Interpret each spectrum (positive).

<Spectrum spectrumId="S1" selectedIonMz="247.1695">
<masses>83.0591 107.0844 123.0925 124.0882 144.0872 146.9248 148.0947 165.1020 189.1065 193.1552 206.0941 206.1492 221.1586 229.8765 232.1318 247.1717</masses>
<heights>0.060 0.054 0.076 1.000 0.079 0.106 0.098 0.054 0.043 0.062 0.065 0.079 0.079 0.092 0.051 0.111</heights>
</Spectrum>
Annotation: Best ion formula, uncertain: C16H23O2+. Estimated probability 0.72. It comes off at 7.7 min.
Assigned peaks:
  247.1717 C16H23O2+ (precursor)
  107.0844 C8H11+ (C8H12O2 lost)

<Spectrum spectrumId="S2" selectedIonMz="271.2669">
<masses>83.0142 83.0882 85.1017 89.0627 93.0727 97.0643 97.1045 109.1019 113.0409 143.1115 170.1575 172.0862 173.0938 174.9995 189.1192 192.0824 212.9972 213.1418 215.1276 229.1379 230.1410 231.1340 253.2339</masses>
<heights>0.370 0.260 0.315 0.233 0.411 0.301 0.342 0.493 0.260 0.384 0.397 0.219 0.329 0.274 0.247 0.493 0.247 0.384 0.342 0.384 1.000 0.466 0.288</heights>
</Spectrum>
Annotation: Unassigned. It comes off at 7.8 min.

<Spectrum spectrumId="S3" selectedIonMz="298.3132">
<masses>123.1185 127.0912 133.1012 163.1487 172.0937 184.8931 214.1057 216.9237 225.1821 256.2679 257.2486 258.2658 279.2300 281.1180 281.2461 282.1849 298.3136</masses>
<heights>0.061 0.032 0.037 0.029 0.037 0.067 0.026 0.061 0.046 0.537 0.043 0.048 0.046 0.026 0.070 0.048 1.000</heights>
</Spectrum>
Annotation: No confident match or formula. It comes off at 7.8 min.

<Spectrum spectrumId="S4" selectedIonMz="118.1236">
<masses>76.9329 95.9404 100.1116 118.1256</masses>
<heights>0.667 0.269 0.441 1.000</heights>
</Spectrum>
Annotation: Best ion formula, uncertain: C6H16NO+. This scan alone may not settle the call. It comes off at 7.8 min.

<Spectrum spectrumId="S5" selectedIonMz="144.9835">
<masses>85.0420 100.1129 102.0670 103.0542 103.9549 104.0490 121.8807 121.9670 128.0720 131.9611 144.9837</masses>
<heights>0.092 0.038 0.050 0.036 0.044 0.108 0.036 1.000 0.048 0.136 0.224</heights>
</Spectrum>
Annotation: Best ion formula, uncertain: C5H2N2NaS+. This scan alone may not settle the call. Some main peaks are unassigned, so the spectrum may be mixed. It comes off at 7.9 min.

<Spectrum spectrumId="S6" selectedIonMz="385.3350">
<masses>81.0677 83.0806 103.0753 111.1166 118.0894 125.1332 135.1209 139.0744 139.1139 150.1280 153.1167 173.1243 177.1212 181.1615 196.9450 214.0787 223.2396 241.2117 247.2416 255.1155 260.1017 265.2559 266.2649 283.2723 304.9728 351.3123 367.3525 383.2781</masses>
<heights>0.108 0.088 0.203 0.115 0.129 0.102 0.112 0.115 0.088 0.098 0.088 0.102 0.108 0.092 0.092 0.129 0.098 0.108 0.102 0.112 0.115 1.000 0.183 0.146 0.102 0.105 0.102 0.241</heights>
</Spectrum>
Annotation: Composition C23H45O4+; not identified further. This scan alone may not settle the call. Some main peaks are unassigned, so the spectrum may be mixed. It comes off at 7.9 min.

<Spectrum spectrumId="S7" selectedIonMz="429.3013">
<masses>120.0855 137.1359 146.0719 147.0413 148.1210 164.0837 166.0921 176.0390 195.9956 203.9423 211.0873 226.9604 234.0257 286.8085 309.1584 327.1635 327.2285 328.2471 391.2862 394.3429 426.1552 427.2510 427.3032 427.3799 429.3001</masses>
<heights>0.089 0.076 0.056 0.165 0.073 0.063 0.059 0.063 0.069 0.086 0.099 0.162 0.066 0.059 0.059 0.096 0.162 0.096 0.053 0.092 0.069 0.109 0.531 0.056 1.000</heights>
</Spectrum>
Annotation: Best ion formula, uncertain: C27H41O4+. This scan alone may not settle the call. It comes off at 7.9 min.

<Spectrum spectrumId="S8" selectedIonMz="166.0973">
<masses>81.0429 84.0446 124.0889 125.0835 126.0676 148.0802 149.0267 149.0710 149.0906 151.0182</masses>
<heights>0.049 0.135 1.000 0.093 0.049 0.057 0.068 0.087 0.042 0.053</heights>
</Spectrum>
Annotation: Candidate ion formulas, none certain: C8H12N3O+ (score 0.88, explains 59%). If right, neutral C8H11N3O, [M+H]+. If C8H12N3O+: fragment formulas: 149.0710 C8H9N2O+, 84.0446 C4H6NO+. It comes off at 7.9 min.

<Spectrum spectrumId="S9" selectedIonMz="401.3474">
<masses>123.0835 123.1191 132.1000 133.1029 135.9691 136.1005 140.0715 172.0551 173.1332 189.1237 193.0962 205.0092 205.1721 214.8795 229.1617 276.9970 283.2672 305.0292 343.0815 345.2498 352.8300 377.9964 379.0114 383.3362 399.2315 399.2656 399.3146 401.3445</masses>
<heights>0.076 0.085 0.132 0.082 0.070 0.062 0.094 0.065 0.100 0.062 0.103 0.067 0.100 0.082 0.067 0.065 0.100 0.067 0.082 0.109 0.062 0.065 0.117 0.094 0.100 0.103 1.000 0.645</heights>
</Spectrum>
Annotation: Low-mass fragments fit 173.1332 C13H17+, 140.0715 C7H10NO2+. It comes off at 8.0 min.

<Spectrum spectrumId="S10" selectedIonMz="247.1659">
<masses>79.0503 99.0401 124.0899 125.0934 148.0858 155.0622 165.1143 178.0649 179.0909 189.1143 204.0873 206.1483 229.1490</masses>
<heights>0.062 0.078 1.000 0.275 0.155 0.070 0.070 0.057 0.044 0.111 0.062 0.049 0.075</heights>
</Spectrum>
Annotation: Best ion formula, uncertain: C12H19N6+. This scan alone may not settle the call. Some main peaks are unassigned, so the spectrum may be mixed. It comes off at 8.0 min.

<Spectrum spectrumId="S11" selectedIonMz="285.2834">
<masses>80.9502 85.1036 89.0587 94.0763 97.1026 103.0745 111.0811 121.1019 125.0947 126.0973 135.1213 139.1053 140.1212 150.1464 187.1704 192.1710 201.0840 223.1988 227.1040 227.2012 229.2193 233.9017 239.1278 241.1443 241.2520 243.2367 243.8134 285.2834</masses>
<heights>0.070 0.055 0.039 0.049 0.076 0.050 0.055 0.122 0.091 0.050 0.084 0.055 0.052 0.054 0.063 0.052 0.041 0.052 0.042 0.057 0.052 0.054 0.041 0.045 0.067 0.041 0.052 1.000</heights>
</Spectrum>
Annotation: Precursor loses C3H6 to 243.2367, C4H8 to 229.2193. It comes off at 8.0 min.

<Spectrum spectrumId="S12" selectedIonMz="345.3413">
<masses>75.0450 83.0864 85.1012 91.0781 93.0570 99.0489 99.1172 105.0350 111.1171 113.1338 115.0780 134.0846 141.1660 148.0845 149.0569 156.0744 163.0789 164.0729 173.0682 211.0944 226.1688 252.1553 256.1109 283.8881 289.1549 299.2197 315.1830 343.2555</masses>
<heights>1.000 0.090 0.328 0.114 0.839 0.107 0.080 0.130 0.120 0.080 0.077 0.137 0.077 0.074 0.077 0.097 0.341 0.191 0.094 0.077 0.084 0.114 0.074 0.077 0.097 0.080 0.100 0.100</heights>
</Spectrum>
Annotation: Low-mass fragments fit 113.1338 C8H17+, 111.1171 C8H15+, 99.1172 C7H15+, 85.1012 C6H13+, 83.0864 C6H11+, 75.0450 C3H7O2+. It comes off at 8.0 min.

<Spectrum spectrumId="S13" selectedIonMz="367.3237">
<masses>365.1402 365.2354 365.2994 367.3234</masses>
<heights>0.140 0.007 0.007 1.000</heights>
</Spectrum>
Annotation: Best ion formula, uncertain: C23H43O3+. This scan alone may not settle the call. It comes off at 8.0 min.

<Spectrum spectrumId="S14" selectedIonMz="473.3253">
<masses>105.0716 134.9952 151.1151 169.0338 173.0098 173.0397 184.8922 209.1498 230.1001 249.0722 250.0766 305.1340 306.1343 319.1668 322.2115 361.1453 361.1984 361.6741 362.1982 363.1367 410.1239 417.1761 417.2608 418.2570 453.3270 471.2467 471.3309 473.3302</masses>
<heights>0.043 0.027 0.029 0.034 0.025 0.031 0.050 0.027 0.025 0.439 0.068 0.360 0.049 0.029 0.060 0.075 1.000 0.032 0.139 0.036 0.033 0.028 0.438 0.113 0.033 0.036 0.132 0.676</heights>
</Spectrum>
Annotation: [M+H]+ of C29H44O5; probably CC(C=O)=CC=COC(=O)CC(C)C1CCC2C3C(O)CC4CC(O)CCC4(C)C3CCC12C or a near isomer. This scan alone may not settle the call. Estimated probability 0.71. It comes off at 8.2 min.
Assigned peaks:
  473.3302 C29H45O5+ (precursor)
  417.2608 C25H37O5+ (C4H8 lost)
  361.1984 C21H29O5+ (C8H16 lost)
Ranked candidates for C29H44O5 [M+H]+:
  33% CC(C=O)=CC=COC(=O)CC(C)C1CCC2C3C(O)CC4CC(O)CCC4(C)C3CCC12C
  67% not listed

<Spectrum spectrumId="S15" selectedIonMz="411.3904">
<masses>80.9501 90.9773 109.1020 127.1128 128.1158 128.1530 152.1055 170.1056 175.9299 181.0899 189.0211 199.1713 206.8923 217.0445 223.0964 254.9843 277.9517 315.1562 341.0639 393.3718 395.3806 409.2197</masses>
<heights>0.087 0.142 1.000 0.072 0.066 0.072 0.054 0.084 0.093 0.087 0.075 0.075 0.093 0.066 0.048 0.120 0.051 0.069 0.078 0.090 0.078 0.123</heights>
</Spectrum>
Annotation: Low-mass fragments fit 127.1128 C8H15O+, 109.1020 C8H13+. It comes off at 8.2 min.

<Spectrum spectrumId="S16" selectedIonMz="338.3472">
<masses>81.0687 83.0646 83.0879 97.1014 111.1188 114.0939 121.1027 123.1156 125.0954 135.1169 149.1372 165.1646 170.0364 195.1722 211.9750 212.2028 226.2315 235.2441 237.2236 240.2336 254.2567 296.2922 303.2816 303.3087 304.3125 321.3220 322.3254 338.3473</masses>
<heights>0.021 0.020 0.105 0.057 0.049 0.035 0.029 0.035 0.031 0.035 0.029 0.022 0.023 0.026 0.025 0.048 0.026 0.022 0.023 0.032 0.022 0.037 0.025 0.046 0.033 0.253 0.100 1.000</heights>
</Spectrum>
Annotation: Precursor loses NH3 to 321.3220, H2O + NH3 to 303.3087. Low-mass fragments fit 135.1169 C10H15+, 97.1014 C7H13+. It comes off at 8.3 min.

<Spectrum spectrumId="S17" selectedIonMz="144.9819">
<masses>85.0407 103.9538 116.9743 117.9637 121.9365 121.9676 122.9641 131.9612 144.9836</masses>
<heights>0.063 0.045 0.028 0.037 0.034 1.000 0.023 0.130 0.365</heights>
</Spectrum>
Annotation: Reads as inorganic or metal-containing ion. Estimated probability 0.80. It comes off at 8.3 min.

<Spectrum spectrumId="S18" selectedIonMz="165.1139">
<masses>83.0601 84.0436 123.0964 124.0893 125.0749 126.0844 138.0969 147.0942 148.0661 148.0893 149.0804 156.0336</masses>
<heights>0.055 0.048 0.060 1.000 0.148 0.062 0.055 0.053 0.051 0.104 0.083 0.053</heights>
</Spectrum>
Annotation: Best ion formula, uncertain: C8H13N4+. This scan alone may not settle the call. Some main peaks are unassigned, so the spectrum may be mixed. It comes off at 8.3 min.

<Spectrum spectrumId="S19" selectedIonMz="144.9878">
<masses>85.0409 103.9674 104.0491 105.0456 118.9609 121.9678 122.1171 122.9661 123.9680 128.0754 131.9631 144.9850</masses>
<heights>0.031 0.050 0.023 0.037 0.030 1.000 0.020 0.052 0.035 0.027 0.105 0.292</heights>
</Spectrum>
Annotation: Reads as inorganic or metal-containing ion. Estimated probability 0.80. It comes off at 8.4 min.

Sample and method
Organism: Homo sapiens
Acquired on: impact
Sample: material: feces; time: day 24; clinical group: healthy; method: C18 reverse phase, ESI positive, Maxis Impact HD; extract: ethanol-water (9:1)
Project: Malawi Legume Study
Tags: Stool, metabolomics
